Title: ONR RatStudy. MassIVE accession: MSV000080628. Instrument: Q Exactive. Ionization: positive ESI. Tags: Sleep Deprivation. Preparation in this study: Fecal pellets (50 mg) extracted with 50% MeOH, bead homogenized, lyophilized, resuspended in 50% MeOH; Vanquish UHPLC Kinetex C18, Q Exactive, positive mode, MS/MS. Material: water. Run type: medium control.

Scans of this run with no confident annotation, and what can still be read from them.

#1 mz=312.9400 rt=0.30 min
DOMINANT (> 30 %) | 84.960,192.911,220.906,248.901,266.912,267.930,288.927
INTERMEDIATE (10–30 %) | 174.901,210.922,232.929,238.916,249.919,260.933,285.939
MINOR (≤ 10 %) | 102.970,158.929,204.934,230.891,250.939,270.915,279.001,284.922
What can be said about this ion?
Reads as inorganic or metal-containing ion.

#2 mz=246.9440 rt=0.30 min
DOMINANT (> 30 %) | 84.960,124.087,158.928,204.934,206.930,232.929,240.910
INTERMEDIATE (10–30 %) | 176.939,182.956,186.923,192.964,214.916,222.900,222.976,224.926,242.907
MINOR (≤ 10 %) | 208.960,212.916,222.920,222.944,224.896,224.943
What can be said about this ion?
Reads as inorganic or metal-containing ion.

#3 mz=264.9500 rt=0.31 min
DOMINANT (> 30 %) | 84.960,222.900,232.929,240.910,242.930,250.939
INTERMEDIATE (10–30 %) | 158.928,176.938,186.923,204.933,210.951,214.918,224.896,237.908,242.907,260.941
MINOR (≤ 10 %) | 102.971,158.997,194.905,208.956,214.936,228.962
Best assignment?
Reads as inorganic or metal-containing ion.
